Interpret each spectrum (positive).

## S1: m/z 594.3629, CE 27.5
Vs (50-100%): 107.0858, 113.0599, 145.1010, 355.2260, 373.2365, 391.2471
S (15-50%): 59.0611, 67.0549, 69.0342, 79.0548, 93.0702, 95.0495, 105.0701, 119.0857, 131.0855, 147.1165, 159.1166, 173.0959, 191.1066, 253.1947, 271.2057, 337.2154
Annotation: [M+NH4]+ of C32H48O9; probably Oleandrin, COC1CC(OC2CCC3(C)C(CCC4C3CCC3(C)C(C5=CC(=O)OC5)C(OC(C)=O)CC43O)C2)OC(C)C1O or a near isomer.
Structure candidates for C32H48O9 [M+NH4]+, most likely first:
  46% Oleandrin, COC1CC(OC2CCC3(C)C(CCC4C3CCC3(C)C(C5=CC(=O)OC5)C(OC(C)=O)CC43O)C2)OC(C)C1O
  5% COC1CC(OC2CCC3(C)C(CCC4C3CCC3(C)C(C5=CC(=O)OC5)CC(OC(C)=O)C43O)C2)OC(C)C1O
  49% other
Peaks:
  391.2471 C23H35O5+
  373.2365 C23H33O4+
  355.2260 C23H31O3+
  271.2057 C19H27O+
  253.1947 C19H25+
  191.1066 C12H15O2+
  173.0959 C12H13O+
  159.1166 C12H15+
  147.1165 C11H15+
  145.1010 C11H13+
  131.0855 C10H11+
  119.0857 C9H11+
  113.0599 C6H9O2+
  107.0858 C8H11+
  105.0701 C8H9+
  95.0495 C6H7O+
  93.0702 C7H9+
  79.0548 C6H7+
  69.0342 C4H5O+
  67.0549 C5H7+

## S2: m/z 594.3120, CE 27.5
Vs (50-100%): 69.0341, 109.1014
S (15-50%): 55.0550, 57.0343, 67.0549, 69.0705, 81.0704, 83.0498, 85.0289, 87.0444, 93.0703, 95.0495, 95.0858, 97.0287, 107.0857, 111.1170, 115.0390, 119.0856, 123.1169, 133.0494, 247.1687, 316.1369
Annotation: Likely formula C27H44O13 ([M+NH4]+, ion C27H48NO13+).
Peaks:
  247.1687 C16H23O2+
  133.0494 C5H9O4+
  123.1169 C9H15+
  119.0856 C9H11+
  115.0390 C5H7O3+
  111.1170 C8H15+
  109.1014 C8H13+
  107.0857 C8H11+
  97.0287 C5H5O2+
  95.0858 C7H11+
  95.0495 C6H7O+
  93.0703 C7H9+
  87.0444 C4H7O2+
  85.0289 C4H5O2+
  83.0498 C5H7O+
  81.0704 C6H9+
  69.0705 C5H9+
  69.0341 C4H5O+
  67.0549 C5H7+
  57.0343 C3H5O+
  55.0550 C4H7+

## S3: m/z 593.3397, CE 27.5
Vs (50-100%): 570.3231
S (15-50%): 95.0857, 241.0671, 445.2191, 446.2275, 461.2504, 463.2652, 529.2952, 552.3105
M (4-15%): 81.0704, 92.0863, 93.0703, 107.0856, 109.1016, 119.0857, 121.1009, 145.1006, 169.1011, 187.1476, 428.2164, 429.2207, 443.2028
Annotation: Low-mass fragments fit 169.1011 C13H13+, 121.1009 C9H13+, 119.0857 C9H11+, 107.0856 C8H11+, 95.0857 C7H11+, 81.0704 C6H9+. No confident formula. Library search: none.

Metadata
Study organism: Crataegus pinnatifida
Acquired on: Q Exactive
Title: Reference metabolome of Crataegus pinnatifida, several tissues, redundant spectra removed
